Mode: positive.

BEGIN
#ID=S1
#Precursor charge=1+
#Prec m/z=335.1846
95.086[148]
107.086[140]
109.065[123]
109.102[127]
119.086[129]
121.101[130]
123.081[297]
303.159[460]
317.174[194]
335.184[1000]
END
Neutral losses: H2O to 317.174, CH4O to 303.159. Low-mass fragments fit 119.086 C9H11+, 109.102 C8H13+, 109.065 C7H9O+, 107.086 C8H11+, 95.086 C7H11+. Retention 8.3 min.

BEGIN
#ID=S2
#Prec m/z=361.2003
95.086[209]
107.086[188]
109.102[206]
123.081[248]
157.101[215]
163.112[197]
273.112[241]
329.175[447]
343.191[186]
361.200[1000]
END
Ion formula C21H29O5+; adduct and structure open. Retention 8.1 min.
Peak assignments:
- 95.086 = C7H11+
- 107.086 = C8H11+
- 109.102 = C8H13+
- 157.101 = C12H13+
- 163.112 = C11H15O+ loss of C10H14O4
- 273.112 = C16H17O4+ loss of C5H12O
- 343.191 = C21H27O4+ loss of H2O
- 361.200 = C21H29O5+ (precursor)

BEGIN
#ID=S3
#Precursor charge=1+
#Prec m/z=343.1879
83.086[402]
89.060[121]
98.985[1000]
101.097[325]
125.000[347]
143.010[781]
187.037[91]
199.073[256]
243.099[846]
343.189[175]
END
Tentatively bis(2-butoxyethyl) 2-hydroxyethyl phosphate, CCCCOCCOP(=O)(OCCO)OCCOCCCC (C14H31O7P, [M+H]+). Retention 8.1 min.
Peak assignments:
- 83.086 = C6H11+
- 89.060 = C4H9O2+
- 98.985 = H4O4P+
- 101.097 = C6H13O+
- 125.000 = C2H6O4P+
- 143.010 = C2H8O5P+
- 187.037 = C4H12O6P+ loss of C10H20O
- 199.073 = C6H16O5P+ loss of C8H16O2
- 243.099 = C8H20O6P+ loss of C6H12O
- 343.189 = C14H32O7P+ (precursor)
Candidates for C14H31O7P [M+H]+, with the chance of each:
- bis(2-butoxyethyl) 2-hydroxyethyl phosphate, CCCCOCCOP(=O)(OCCO)OCCOCCCC 62%
- CCCCOCCOCCOP(=O)(O)OCCOCCCC (in silico) 5%
- other 33%

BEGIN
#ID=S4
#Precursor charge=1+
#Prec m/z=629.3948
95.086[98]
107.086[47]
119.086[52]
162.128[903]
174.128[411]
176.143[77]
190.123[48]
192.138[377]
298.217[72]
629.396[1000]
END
Low-mass fragments fit 119.086 C9H11+, 107.086 C8H11+, 95.086 C7H11+. Retention 8.3 min.

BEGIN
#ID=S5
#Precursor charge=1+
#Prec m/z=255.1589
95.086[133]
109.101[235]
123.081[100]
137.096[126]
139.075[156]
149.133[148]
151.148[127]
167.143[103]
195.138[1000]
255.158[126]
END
Ion C14H23O4+, likely [M+H]+ of C14H22O4; structure open. Retention 8.4 min.
Peak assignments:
- 95.086 = C7H11+ loss of C7H12O4
- 109.101 = C8H13+ loss of C6H10O4
- 139.075 = C8H11O2+ loss of C6H12O2
- 149.133 = C11H17+ loss of C3H6O4
- 151.148 = C11H19+ loss of C3H4O4
- 167.143 = C11H19O+ loss of C3H4O3
- 195.138 = C12H19O2+ loss of C2H4O2
- 255.158 = C14H23O4+ (precursor)

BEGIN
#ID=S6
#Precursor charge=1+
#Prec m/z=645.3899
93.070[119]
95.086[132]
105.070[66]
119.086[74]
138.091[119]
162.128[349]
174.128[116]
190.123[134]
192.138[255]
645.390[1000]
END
Low-mass fragments fit 138.091 C8H12NO+, 119.086 C9H11+, 105.070 C8H9+, 95.086 C7H11+, 93.070 C7H9+. Retention 8.1 min.

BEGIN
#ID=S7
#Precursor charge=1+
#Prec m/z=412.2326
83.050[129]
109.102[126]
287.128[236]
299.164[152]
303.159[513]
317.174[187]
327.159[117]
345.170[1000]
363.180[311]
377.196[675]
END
Ion C21H34NO7+, likely [M+NH4]+ of C21H30O7; structure open. Retention 8.1 min.

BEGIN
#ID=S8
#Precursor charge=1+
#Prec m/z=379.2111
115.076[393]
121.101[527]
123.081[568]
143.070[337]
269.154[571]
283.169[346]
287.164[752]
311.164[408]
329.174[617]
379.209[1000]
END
Low-mass fragments fit 143.070 C7H11O3+, 115.076 C6H11O2+. Retention 8.3 min.

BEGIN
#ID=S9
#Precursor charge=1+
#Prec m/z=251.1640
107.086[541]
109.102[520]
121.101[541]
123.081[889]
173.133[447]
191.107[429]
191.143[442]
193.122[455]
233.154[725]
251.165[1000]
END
Ion C15H23O3+, likely [M+H]+ of C15H22O3; structure open. Retention 8.0 min.
Peak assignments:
- 107.086 = C8H11+ loss of C7H12O3
- 109.102 = C8H13+ loss of C7H10O3
- 173.133 = C13H17+ loss of C2H6O3
- 191.107 = C12H15O2+ loss of C3H8O
- 191.143 = C13H19O+ loss of C2H4O2
- 193.122 = C12H17O2+ loss of C3H6O
- 233.154 = C15H21O2+ loss of H2O
- 251.165 = C15H23O3+ (precursor)

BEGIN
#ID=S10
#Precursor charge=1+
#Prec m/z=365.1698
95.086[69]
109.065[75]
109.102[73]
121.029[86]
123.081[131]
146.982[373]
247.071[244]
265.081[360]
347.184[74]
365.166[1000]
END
Low-mass fragments fit 109.102 C8H13+, 109.065 C7H9O+, 95.086 C7H11+. Retention 8.1 min.

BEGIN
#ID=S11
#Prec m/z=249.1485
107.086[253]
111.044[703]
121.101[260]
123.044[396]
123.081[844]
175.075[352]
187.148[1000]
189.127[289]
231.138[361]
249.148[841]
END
Neutral losses: H2O to 231.138, C2H4O2 to 189.127. Low-mass fragments fit 123.044 C7H7O2+, 111.044 C6H7O2+, 107.086 C8H11+. Retention 8.2 min.

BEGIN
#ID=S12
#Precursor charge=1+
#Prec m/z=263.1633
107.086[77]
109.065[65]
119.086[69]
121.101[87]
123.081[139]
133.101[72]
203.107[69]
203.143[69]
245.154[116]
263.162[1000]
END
Neutral losses: H2O to 245.154, C2H4O2 to 203.143. Low-mass fragments fit 119.086 C9H11+, 109.065 C7H9O+, 107.086 C8H11+. Retention 8.4 min.

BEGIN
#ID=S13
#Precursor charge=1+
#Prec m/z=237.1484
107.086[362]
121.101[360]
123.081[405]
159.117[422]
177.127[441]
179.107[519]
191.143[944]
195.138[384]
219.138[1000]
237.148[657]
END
Ion C14H21O3+, likely [M+H]+ of C14H20O3; structure open. Retention 8.2 min.
Peak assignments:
- 107.086 = C8H11+ loss of C6H10O3
- 159.117 = C12H15+ loss of C2H6O3
- 177.127 = C12H17O+ loss of C2H4O2
- 179.107 = C11H15O2+ loss of C3H6O
- 191.143 = C13H19O+ loss of CH2O2
- 195.138 = C12H19O2+ loss of C2H2O
- 219.138 = C14H19O2+ loss of H2O
- 237.148 = C14H21O3+ (precursor)

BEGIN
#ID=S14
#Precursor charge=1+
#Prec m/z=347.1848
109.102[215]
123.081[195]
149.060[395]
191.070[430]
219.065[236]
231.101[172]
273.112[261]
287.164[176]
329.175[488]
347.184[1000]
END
Neutral losses: H2O to 329.175, C2H4O2 to 287.164. Low-mass fragments fit 109.102 C8H13+. Retention 8.4 min.

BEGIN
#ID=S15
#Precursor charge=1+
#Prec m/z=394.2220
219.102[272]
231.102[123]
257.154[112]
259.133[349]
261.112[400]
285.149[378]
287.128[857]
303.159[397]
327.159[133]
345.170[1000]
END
Ion C21H32NO6+, likely [M+NH4]+ of C21H28O6; structure open. Retention 8.3 min.

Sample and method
Source given for the study: environmental samples
Mass spectrometer: Q Exactive
This injection: method: positive mode; material: seawater dissolved organic matter; extract: PPL solid-phase extraction
Dataset: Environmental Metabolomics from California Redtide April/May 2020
